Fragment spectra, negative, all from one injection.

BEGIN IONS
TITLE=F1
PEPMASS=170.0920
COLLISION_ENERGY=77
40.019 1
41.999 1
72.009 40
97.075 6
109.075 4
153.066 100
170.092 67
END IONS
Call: Precursor loses NH3 to 153.066. Retention 5.1 min.

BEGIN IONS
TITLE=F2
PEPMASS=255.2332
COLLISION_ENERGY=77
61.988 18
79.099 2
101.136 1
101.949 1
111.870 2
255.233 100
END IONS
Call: Composition C16H31O2-; not identified further. Retention 5.1 min.

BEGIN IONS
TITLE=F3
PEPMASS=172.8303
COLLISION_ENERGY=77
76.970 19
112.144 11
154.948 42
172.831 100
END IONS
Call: Likely inorganic or metal-containing ion. Retention 5.1 min.

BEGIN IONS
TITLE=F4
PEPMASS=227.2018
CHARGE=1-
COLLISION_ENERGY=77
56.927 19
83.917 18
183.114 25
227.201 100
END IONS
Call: Composition C14H27O2-; not identified further. Retention 5.1 min.

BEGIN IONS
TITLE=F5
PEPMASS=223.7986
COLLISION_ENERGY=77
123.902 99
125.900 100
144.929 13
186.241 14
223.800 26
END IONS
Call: Likely inorganic or metal-containing ion. Retention 5.2 min.

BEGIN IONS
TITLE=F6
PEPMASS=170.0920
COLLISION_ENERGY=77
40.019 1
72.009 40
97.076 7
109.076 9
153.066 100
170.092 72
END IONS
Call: Precursor loses NH3 to 153.066. Retention 5.0 min.

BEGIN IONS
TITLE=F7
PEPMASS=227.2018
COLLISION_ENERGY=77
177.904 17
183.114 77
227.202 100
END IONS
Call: Composition C14H27O2-; not identified further. This scan alone may not settle the call. The spectrum may be mixed. Retention 5.0 min.

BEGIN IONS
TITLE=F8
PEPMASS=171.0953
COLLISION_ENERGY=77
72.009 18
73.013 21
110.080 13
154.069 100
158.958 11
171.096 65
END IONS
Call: Precursor loses NH3 to 154.069. The spectrum may be mixed. Retention 5.1 min.

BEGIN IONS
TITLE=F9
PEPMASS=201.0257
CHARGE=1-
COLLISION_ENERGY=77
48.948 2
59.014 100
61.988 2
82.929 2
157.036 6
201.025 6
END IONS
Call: Candidate ion formulas, none certain: C5H13O4S2- (score 0.14, explains 59%). Retention 5.1 min.

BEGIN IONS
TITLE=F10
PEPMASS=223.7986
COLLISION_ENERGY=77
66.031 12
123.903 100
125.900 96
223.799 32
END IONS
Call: Likely inorganic or metal-containing ion. This scan alone may not settle the call. Retention 5.1 min.

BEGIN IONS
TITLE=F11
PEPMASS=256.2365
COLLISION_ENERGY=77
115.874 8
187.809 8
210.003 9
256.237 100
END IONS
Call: Composition C16H31O2-; not identified further. The selected precursor is its M+1 isotope peak. Retention 5.1 min.

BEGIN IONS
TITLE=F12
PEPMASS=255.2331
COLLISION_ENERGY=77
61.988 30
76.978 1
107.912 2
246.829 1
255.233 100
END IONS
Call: Composition C16H31O2-; not identified further. Retention 5.1 min.

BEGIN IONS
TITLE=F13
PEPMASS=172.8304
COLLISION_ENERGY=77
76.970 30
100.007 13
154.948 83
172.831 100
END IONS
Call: Likely inorganic or metal-containing ion. This scan alone may not settle the call. Retention 5.1 min.

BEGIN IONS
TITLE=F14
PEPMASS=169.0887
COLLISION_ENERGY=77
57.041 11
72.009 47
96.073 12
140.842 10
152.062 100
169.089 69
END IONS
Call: Precursor loses NH3 to 152.062. Retention 5.1 min.

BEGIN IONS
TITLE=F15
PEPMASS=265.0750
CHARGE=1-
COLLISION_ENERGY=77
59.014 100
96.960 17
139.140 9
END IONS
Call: Ion formula probably C10H17O6S-. Retention 5.1 min.
Peaks: 59.014 C2H3O2-; 96.960 HO4S-

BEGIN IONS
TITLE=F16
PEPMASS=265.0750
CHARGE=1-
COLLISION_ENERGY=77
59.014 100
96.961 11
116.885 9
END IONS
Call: Ion formula probably C10H17O6S-. Retention 5.0 min.
Peaks: 59.014 C2H3O2-; 96.961 HO4S-

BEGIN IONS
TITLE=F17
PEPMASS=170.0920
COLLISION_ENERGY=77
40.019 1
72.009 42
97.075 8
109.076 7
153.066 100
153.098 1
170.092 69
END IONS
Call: Precursor loses NH3 to 153.066. Retention 5.1 min.

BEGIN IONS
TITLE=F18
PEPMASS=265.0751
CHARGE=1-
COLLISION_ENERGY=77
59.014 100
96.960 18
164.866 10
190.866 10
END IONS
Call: Ion formula probably C10H17O6S-. Retention 5.2 min.
Peaks: 59.014 C2H3O2-; 96.960 HO4S-

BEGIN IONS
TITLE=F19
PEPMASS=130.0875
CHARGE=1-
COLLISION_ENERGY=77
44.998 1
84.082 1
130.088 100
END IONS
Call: Composition C6H12NO2-; not identified further. This scan alone may not settle the call. Retention 5.2 min.
Peaks: 44.998 CHO2- (loss of C5H11N); 84.082 C5H10N- (loss of CH2O2); 130.088 C6H12NO2- (precursor)

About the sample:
Organism: Escherichia coli
Mass spectrometer: Thermo Orbitrap Exploris 240
Run details: strain: clinical isolate; time: 2 h; material: bacterial cell pellet; treatment: untreated growth control
Title: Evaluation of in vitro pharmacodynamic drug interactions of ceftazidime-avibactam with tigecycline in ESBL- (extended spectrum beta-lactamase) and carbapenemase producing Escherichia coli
